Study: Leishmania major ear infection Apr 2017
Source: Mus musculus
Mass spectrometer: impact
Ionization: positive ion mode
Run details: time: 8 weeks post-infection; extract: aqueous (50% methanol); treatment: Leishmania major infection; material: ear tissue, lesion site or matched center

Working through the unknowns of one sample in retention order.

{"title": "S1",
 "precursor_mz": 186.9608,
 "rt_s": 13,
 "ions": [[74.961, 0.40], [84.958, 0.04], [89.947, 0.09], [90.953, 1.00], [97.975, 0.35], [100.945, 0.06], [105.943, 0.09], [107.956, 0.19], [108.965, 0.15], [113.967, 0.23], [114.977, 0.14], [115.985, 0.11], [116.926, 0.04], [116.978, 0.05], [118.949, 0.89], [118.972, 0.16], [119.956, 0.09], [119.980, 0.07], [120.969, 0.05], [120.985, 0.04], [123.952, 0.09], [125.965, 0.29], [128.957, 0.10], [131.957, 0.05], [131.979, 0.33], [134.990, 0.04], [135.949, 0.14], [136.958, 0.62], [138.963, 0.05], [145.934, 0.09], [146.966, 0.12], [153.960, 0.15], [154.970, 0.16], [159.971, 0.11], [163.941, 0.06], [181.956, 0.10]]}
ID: Likely inorganic or metal-containing ion.

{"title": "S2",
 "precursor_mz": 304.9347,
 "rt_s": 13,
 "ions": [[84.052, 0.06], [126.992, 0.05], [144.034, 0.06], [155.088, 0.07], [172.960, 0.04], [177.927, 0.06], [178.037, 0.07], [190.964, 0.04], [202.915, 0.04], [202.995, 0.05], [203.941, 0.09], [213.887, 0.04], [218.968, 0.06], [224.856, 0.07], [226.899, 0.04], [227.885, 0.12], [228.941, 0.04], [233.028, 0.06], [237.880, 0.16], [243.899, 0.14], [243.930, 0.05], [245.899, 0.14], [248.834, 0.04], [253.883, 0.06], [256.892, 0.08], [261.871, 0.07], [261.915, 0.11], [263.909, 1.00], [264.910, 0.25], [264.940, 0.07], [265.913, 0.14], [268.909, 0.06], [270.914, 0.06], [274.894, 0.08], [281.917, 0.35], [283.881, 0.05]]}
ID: Likely inorganic or metal-containing ion. A better scan would help confirm this.

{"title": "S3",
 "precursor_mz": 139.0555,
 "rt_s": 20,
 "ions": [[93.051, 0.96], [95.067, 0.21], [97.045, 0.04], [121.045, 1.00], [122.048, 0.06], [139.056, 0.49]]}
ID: Losses from the precursor: H2O to 121.045, CO2 to 95.067, CH2O2 to 93.051. No formula scored well. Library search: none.

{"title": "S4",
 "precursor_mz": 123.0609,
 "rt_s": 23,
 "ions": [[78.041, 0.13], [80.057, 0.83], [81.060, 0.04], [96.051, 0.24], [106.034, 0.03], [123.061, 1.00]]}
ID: Losses from the precursor: HCN to 96.051, CH3NO to 78.041. No formula scored well. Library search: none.

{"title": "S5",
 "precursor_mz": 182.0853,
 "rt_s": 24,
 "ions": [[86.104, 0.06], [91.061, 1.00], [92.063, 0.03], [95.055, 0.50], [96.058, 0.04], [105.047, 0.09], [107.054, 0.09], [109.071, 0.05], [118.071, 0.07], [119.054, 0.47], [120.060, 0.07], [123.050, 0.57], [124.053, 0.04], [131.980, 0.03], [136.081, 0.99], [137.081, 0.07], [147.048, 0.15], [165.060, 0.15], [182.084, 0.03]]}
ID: Losses from the precursor: NH3 to 165.060, H2O + NH3 to 147.048, CH2O2 to 136.081. No formula scored well. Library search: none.

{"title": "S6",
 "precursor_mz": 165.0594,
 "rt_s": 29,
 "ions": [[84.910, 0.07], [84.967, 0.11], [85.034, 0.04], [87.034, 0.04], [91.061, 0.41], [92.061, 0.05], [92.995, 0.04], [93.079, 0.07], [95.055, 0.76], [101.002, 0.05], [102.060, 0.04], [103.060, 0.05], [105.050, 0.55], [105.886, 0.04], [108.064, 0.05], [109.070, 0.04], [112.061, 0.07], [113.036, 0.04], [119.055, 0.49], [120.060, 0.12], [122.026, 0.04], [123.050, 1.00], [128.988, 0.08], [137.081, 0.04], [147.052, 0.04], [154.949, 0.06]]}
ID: Losses from the precursor: C2H2O to 123.050, CH2O2 to 119.055, C2H2O3 to 91.061. No formula scored well. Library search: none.

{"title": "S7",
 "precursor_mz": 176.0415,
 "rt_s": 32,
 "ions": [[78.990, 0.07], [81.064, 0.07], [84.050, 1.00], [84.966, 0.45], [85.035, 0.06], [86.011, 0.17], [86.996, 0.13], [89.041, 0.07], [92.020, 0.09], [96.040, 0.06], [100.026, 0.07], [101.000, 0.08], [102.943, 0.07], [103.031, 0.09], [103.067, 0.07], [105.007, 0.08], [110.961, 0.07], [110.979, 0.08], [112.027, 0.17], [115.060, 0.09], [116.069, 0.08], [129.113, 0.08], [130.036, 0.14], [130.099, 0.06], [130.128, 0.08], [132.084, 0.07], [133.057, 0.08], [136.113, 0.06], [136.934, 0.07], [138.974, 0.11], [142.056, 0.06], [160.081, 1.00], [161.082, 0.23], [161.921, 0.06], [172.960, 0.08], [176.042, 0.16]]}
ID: Losses from the precursor: CH2O2 to 130.036, CH2O2 + H2O to 112.027. No formula scored well. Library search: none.

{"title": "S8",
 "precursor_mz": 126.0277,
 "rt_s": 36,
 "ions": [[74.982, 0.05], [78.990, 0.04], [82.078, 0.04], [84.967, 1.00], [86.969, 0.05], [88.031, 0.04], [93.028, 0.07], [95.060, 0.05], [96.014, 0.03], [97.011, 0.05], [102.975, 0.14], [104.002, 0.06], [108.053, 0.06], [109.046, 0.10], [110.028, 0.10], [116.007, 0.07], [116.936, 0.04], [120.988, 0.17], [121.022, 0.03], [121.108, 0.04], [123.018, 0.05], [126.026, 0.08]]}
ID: Likely inorganic or metal-containing ion. A better scan would help confirm this.

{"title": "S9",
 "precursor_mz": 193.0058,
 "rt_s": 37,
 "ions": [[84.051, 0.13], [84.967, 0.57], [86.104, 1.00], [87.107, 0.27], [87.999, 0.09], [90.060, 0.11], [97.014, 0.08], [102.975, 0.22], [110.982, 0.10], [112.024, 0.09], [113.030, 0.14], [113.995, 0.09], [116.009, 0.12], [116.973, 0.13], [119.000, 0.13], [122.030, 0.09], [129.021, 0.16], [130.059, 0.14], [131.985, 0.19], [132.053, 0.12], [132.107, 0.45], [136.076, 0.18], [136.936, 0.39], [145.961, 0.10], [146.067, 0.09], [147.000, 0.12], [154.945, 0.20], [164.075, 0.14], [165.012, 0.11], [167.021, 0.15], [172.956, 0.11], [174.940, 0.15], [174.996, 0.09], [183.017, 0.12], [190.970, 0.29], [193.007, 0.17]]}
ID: Losses from the precursor: CO to 165.012, CH2O2 to 147.000. No formula scored well. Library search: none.

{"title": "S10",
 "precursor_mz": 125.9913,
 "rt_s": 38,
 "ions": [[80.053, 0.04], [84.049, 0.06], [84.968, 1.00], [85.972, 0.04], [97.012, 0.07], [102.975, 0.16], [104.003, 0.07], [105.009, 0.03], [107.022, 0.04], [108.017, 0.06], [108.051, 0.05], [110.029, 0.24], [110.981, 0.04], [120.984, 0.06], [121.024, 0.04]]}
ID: Likely inorganic or metal-containing ion.

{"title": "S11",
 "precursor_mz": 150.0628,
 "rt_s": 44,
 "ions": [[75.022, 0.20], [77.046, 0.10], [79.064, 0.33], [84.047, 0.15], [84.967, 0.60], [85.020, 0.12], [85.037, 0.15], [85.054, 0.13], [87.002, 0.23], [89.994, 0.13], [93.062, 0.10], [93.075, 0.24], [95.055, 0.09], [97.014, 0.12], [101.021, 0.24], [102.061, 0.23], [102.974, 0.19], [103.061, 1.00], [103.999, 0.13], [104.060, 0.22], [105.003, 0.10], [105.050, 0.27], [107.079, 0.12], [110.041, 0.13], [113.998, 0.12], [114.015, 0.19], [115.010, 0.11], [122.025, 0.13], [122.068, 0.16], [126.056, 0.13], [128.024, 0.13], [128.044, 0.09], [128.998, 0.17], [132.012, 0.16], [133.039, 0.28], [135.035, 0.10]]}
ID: Losses from the precursor: CO to 122.068, CH4S to 102.061. No formula scored well. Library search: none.

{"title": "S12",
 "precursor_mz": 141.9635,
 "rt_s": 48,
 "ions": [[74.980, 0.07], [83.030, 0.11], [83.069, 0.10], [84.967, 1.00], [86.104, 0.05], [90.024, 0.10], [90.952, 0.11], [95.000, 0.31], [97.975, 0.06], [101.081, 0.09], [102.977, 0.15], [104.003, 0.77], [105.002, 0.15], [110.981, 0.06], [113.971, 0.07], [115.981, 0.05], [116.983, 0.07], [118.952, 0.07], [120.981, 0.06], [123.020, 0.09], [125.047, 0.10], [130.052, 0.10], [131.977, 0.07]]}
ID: Likely inorganic or metal-containing ion. A better scan would help confirm this.

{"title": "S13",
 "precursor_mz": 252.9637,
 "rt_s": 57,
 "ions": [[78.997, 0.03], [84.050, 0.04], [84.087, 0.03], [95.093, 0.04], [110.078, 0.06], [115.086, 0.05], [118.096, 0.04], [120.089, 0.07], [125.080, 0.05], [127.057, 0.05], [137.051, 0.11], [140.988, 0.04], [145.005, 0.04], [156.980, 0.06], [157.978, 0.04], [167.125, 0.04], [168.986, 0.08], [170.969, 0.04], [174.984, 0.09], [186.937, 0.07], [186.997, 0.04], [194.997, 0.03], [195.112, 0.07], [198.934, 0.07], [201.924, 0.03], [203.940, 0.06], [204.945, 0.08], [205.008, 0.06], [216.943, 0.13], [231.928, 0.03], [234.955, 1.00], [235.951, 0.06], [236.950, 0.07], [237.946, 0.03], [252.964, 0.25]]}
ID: Likely inorganic or metal-containing ion. A better scan would help confirm this.

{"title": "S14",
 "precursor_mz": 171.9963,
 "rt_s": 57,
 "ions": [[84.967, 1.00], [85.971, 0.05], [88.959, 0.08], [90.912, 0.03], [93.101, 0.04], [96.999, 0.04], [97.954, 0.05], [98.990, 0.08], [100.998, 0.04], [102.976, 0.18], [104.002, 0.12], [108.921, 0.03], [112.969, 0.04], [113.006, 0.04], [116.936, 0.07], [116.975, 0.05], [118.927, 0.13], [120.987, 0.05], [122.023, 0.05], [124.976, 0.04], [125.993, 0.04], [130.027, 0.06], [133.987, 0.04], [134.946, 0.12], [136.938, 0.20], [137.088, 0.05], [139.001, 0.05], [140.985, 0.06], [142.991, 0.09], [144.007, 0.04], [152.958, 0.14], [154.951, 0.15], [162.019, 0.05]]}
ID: Likely inorganic or metal-containing ion. A better scan would help confirm this.

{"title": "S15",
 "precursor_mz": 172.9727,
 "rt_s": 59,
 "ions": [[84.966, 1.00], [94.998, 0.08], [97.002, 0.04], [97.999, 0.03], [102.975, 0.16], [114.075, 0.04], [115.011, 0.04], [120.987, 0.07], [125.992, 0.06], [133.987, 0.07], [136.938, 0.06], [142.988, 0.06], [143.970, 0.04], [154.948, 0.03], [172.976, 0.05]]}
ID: Likely inorganic or metal-containing ion.

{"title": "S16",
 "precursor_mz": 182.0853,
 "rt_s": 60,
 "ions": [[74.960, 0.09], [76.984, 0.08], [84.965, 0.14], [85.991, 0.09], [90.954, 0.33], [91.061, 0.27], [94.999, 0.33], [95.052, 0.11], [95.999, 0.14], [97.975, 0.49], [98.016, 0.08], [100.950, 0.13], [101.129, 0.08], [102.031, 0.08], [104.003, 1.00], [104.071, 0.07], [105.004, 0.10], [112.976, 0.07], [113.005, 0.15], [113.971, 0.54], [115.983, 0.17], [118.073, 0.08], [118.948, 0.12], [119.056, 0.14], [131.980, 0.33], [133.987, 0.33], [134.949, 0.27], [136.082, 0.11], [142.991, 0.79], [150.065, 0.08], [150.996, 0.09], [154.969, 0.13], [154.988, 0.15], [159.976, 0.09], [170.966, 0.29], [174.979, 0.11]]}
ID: Losses from the precursor: CH2O2 to 136.082. No formula scored well. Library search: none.
